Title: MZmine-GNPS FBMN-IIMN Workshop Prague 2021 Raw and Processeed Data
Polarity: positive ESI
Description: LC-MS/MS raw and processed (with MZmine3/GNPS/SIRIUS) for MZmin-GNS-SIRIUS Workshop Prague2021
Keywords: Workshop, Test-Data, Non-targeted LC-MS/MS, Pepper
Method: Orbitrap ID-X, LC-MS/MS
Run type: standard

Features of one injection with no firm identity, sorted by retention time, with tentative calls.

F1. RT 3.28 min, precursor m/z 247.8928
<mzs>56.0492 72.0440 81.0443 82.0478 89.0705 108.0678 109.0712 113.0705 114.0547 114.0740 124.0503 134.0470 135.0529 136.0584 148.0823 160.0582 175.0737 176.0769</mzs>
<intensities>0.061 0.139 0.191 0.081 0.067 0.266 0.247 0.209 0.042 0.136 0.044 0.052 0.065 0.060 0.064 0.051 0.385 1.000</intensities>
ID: Unknown.

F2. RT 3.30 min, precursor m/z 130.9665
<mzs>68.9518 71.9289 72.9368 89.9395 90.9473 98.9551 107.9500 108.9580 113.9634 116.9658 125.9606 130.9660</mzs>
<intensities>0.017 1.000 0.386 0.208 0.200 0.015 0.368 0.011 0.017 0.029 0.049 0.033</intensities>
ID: Reads as inorganic or metal-containing ion.

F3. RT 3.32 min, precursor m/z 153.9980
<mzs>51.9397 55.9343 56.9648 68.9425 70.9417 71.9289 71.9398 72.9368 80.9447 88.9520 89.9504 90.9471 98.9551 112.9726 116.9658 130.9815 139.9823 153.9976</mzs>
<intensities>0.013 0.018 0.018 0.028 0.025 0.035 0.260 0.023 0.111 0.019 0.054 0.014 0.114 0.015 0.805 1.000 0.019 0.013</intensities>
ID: Reads as inorganic or metal-containing ion.

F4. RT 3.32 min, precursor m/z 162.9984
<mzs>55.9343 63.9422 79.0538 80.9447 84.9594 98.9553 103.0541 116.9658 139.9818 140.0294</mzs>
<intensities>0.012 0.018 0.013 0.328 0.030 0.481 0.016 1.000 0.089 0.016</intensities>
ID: Reads as inorganic or metal-containing ion.

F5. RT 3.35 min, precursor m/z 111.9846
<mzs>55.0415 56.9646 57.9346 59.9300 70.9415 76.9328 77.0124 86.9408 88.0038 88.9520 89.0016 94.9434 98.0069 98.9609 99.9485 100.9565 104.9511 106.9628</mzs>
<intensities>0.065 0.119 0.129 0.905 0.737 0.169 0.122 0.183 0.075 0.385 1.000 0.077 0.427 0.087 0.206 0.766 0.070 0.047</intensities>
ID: Reads as inorganic or metal-containing ion.

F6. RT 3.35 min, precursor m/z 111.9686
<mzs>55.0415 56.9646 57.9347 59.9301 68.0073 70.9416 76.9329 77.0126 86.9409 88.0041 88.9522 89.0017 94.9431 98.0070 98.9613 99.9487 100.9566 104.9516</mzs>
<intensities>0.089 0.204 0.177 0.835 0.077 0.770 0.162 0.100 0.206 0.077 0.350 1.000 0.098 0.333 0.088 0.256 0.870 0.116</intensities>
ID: Reads as inorganic or metal-containing ion.

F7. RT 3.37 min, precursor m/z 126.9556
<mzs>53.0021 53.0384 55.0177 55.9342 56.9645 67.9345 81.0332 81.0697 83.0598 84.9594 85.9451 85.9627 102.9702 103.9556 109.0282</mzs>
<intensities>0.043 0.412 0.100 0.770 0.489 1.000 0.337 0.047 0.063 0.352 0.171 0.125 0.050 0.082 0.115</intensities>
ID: Reads as inorganic or metal-containing ion.

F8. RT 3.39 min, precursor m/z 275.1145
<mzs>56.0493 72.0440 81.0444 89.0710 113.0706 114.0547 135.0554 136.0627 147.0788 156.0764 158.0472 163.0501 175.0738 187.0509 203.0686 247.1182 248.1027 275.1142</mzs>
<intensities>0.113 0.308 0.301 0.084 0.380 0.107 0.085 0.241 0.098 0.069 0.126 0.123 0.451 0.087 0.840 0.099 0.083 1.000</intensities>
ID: Ion formula probably C13H15N4O3+.
Annotated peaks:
  56.0493 C3H6N+
  72.0440 C3H6NO+
  81.0444 C4H5N2+
  89.0710 C3H9N2O+
  113.0706 C5H9N2O+
  114.0547 C5H8NO2+
  135.0554 C7H7N2O+
  136.0627 C7H8N2O+•
  147.0788 C8H9N3+•
  156.0764 C6H10N3O2+
  158.0472 C9H6N2O+•
  163.0501 C8H7N2O2+
  247.1182 C12H15N4O2+ loss of CO
  248.1027 C12H14N3O3+ loss of HCN
  275.1142 C13H15N4O3+ precursor

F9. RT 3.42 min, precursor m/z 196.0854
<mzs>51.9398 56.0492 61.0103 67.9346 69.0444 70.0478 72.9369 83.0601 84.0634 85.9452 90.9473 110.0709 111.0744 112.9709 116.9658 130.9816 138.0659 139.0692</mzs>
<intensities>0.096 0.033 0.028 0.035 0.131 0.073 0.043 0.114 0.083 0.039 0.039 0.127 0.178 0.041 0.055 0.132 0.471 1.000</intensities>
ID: No annotation.

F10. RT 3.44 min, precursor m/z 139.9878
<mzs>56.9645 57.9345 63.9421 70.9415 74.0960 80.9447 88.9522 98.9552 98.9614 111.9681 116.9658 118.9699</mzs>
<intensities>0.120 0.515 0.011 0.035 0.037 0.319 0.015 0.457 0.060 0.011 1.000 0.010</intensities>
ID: Reads as inorganic or metal-containing ion.

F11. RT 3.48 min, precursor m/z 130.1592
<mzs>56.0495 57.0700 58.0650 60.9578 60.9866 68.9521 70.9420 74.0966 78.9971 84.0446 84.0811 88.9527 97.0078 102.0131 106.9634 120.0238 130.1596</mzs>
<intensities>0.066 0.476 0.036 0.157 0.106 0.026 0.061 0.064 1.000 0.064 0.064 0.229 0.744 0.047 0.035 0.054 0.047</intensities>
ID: Ion formula probably C8H20N+. Much of the strong signal is not assigned to this ion.

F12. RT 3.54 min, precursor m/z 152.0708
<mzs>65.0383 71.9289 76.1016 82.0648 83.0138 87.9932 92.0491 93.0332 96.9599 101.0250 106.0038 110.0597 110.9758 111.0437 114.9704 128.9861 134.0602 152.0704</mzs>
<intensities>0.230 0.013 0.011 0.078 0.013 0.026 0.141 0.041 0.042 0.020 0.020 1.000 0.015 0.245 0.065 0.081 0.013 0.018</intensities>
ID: Likely Acetaminophen, CC(=O)Nc1ccc(O)cc1 or a close isomer (C8H9NO2, [M+H]+).
Ranked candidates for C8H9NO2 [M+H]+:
  Acetaminophen, CC(=O)Nc1ccc(O)cc1, p=45%
  none of these, p=55%
Annotated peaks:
  65.0383 C5H5+ loss of C3H5NO2
  82.0648 C5H8N+ loss of C3H2O2
  92.0491 C6H6N+ loss of C2H4O2
  93.0332 C6H5O+ loss of C2H5NO
  110.0597 C6H8NO+ loss of C2H2O
  111.0437 C6H7O2+ loss of C2H3N
  152.0704 C8H10NO2+ precursor

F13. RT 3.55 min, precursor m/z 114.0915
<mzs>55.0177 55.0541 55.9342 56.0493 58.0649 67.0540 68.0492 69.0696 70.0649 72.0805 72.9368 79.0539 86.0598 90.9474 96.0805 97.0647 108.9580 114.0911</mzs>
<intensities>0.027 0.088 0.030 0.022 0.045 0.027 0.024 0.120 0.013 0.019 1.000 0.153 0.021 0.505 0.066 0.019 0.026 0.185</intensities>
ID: The ion is C6H12NO+. Much of the strong signal is not assigned to this ion.

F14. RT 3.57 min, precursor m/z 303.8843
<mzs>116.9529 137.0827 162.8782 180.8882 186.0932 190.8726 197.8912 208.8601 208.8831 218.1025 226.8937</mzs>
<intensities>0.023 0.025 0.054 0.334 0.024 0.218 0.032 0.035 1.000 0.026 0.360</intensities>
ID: Reads as inorganic or metal-containing ion.

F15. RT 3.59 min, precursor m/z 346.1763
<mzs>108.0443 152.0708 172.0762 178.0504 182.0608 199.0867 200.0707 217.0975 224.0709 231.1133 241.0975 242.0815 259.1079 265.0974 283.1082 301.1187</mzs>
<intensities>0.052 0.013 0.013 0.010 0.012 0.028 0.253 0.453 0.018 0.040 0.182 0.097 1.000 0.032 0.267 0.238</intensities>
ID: Ion formula probably C18H24N3O4+.
Annotated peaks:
  108.0443 C6H6NO+
  200.0707 C12H10NO2+
  217.0975 C12H13N2O2+
  241.0975 C14H13N2O2+
  242.0815 C14H12NO3+
  259.1079 C14H15N2O3+ loss of C4H9NO
  283.1082 C16H15N2O3+ loss of C2H9NO
  301.1187 C16H17N2O4+ loss of C2H7N

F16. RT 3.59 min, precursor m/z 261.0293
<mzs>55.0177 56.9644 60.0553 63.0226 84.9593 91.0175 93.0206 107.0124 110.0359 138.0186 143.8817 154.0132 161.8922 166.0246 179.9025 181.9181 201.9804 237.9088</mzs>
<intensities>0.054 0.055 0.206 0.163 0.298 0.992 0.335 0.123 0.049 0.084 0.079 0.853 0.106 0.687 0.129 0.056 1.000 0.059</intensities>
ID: Tentative formulas, best first: C7H9N4O5S+, score 0.40.

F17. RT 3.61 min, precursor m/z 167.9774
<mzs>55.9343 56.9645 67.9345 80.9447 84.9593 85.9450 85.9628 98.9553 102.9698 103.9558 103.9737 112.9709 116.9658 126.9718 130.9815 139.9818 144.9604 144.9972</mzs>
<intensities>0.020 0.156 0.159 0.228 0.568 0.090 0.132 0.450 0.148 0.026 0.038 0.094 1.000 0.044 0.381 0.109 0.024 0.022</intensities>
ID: Reads as inorganic or metal-containing ion.

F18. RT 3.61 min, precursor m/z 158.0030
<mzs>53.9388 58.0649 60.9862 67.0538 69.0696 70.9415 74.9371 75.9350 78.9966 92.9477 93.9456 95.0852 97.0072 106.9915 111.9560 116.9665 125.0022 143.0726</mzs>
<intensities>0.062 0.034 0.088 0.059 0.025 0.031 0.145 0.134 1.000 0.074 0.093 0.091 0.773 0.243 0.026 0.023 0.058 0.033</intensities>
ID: Not annotated.

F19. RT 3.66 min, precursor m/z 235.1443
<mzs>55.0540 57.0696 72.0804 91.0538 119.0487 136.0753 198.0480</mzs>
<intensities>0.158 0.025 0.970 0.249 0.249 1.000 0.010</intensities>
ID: Tentatively 2-amino-3-(4-hydroxyphenyl)-1-pyrrolidin-1-ylpropan-1-one, NC(Cc1ccc(O)cc1)C(=O)N1CCCC1 (C13H18N2O2, [M+H]+).
Ranked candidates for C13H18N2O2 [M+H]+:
  2-amino-3-(4-hydroxyphenyl)-1-pyrrolidin-1-ylpropan-1-one, NC(Cc1ccc(O)cc1)C(=O)N1CCCC1, p=50%
  none of these, p=50%
Annotated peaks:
  55.0540 C4H7+
  72.0804 C4H10N+
  91.0538 C7H7+
  119.0487 C8H7O+
  136.0753 C8H10NO+ loss of C5H9NO

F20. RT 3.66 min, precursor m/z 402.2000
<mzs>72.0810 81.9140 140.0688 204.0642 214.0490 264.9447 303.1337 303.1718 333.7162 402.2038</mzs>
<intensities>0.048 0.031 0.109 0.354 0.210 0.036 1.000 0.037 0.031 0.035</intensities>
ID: [M+Na]+ of C19H29N3O5; a weak lead is Val-tyr-val, CC(C)C(N)C(=O)NC(Cc1ccc(O)cc1)C(=O)NC(C(=O)O)C(C)C or something close to it.
Ranked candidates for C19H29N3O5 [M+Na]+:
  Val-tyr-val, CC(C)C(N)C(=O)NC(Cc1ccc(O)cc1)C(=O)NC(C(=O)O)C(C)C, p=60%
  none of these, p=40%
Annotated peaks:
  72.0810 C4H10N+
  140.0688 C5H11NNaO2+
  204.0642 C11H10NO3+
  214.0490 C12H8NO3+
  303.1337 C16H19N2O4+ loss of C3H10NNaO

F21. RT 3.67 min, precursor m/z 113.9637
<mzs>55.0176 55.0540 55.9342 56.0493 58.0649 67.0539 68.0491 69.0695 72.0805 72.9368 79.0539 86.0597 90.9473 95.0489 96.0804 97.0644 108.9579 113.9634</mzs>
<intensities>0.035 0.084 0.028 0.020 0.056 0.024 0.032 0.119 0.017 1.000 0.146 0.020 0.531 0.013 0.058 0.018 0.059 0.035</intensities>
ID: Likely iron adduct ion: FeC2H4NO+.

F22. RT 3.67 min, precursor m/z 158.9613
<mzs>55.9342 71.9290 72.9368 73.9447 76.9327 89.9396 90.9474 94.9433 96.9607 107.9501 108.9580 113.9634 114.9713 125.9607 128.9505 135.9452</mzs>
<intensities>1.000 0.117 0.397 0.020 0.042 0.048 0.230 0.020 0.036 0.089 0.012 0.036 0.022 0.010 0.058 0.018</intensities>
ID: Reads as inorganic or metal-containing ion.

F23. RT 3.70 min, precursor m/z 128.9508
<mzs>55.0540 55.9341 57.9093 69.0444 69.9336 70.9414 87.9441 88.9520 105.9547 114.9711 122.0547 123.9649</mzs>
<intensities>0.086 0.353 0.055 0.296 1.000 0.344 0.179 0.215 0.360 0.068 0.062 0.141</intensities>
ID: Reads as inorganic or metal-containing ion.

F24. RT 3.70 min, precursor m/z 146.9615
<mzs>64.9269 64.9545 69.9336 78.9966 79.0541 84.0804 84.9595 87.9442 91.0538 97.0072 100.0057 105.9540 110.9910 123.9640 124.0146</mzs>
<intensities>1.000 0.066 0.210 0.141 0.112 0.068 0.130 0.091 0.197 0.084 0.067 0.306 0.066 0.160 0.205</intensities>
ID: Reads as inorganic or metal-containing ion. This scan alone may not settle the call.

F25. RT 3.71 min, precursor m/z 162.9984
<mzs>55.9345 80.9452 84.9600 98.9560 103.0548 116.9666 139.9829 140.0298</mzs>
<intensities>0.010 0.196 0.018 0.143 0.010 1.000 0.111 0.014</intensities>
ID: Reads as inorganic or metal-containing ion.
